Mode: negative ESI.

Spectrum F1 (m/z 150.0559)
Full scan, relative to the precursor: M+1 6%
ions = [(107.0375,100,"C6H5NO-•"),(135.9127,24),(150.0557,65,"C8H8NO2- (precursor)")]
Ion C8H8NO2-, likely [M-H]- of C8H9NO2; structure open. This scan alone may not settle the call. Elutes at 463 s. Energy setting: 35.
Candidates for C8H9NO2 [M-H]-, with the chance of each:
- Acetaminophen, CC(=O)Nc1ccc(O)cc1 0.44
- 2-Acetamidophenol, CC(=O)Nc1ccccc1O 0.17
- none of these 0.39

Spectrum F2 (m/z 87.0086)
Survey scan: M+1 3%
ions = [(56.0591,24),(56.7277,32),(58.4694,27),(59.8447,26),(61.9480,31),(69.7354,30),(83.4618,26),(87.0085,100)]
Tentative composition C3H3O3-. This scan alone may not settle the call. Much of the strong signal is not assigned to this ion. Elutes at 464 s. Energy setting: 35.

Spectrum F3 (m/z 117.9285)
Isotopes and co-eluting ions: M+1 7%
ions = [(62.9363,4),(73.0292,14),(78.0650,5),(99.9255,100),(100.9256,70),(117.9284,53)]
Likely inorganic or metal-containing ion. Elutes at 464 s. Energy setting: 35.

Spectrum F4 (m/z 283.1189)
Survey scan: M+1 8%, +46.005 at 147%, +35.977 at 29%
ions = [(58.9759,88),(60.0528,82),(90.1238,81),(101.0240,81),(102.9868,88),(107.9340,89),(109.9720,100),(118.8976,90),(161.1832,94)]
Composition C14H19O6-; not identified further. This scan alone may not settle the call. Much of the strong signal is not assigned to this ion. Elutes at 464 s. Energy setting: 35.

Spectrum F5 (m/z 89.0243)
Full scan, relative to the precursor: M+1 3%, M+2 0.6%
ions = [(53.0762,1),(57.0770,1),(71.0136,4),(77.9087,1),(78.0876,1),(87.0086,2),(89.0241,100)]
Tentative composition C3H5O3-. Elutes at 465 s. Energy setting: 35.

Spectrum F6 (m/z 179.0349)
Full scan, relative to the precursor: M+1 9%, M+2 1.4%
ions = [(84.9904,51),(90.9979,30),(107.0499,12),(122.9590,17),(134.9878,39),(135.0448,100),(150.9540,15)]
Ion C9H7O4-, likely [M-H]- of C9H8O4; structure open. Much of the strong signal is not assigned to this ion. Elutes at 465 s. Energy setting: 35.

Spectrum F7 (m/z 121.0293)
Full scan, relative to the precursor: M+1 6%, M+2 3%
ions = [(75.0085,13),(75.0838,4),(92.0264,32,"C6H4O-•"),(93.0344,5,"C6H5O- (CO lost)"),(121.0292,100,"C7H5O2- (precursor)")]
[M-H]- of C7H6O2; a weak lead is 4-hydroxybenzaldehyde, O=Cc1ccc(O)cc1 or something close to it. Likely class: Organooxygen compounds. Elutes at 467 s. Energy setting: 35.
Candidates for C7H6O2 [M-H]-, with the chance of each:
- 4-hydroxybenzaldehyde, O=Cc1ccc(O)cc1 0.25
- 3-Hydroxybenzaldehyde, O=Cc1cccc(O)c1 0.18
- 3-(hydroxymethylidene)cyclopenta-1,4-diene-1-carbaldehyde, O=CC1=CC(=CO)C=C1 0.04
- none of these 0.53

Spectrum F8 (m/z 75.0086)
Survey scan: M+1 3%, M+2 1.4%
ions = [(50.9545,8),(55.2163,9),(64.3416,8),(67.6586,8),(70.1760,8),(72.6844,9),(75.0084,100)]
Composition C2H3O3-; not identified further. This scan alone may not settle the call. Elutes at 467 s. Energy setting: 35.

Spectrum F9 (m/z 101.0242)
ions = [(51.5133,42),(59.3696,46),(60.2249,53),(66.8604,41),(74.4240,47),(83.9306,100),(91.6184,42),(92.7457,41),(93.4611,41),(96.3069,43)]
Tentative composition C4H5O3-. Possibly formed in the source. Much of the strong signal is not assigned to this ion. The spectrum may be mixed. Elutes at 468 s. Energy setting: 35.

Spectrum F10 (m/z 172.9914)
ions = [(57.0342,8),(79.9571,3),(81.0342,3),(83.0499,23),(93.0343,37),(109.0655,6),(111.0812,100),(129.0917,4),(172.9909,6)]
Composition C6H5O4S-; not identified further. Much of the strong signal is not assigned to this ion. The spectrum may be mixed. Elutes at 469 s. Energy setting: 35.

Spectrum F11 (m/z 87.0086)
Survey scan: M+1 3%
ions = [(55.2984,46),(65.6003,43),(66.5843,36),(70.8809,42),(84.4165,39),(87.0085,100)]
Tentative composition C3H3O3-. This scan alone may not settle the call. Much of the strong signal is not assigned to this ion. Elutes at 469 s. Energy setting: 35.

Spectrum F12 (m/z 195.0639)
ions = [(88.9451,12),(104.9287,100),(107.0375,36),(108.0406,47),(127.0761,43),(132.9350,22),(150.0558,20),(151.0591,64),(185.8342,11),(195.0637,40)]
Composition C8H12NaO4-; not identified further. Another ion of the same compound would help confirm this. Much of the strong signal is not assigned to this ion. The spectrum may be mixed. Elutes at 469 s. Energy setting: 35.

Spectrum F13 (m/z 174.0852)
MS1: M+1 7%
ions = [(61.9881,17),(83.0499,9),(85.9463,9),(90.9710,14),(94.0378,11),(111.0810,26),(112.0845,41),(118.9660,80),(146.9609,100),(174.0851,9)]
Composition C8H13O4-; not identified further. What was isolated is the M+1 isotope of that ion. Elutes at 469 s. Energy setting: 35.

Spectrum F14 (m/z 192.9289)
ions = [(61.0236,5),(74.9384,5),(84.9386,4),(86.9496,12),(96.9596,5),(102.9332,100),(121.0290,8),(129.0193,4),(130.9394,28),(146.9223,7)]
Likely inorganic or metal-containing ion. The spectrum may be mixed. Elutes at 470 s. Energy setting: 35.

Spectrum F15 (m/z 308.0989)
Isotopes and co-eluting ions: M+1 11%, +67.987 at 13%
ions = [(87.0085,100,"C3H3O3-"),(98.0609,16,"C5H8NO-"),(100.9336,8),(149.9620,9),(149.9695,8),(149.9783,8),(149.9876,13),(149.9946,12),(170.0456,14,"C7H8NO4-"),(301.6775,8)]
Tentatively N-acetylneuraminate, CC(=O)NC1C(O)CC(O)(C(=O)O)OC1C(O)C(O)CO (C11H19NO9, [M-H]-). Likely class: Organooxygen compounds. Elutes at 470 s. Energy setting: 35.
Candidates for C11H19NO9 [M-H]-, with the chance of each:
- N-acetylneuraminate, CC(=O)NC1C(O)CC(O)(C(=O)O)OC1C(O)C(O)CO 0.66
- Aceneuramic acid, CC(=O)NC(C(O)CC(=O)C(=O)O)C(O)C(O)C(O)CO 0.06
- none of these 0.28

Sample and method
Source: Homo sapiens
Instrument: Thermo Fusion Tribrid Orbitrap
Clinical group: ulcerative colitis
Material: colon biopsy
Treatment: before FMT-AID
This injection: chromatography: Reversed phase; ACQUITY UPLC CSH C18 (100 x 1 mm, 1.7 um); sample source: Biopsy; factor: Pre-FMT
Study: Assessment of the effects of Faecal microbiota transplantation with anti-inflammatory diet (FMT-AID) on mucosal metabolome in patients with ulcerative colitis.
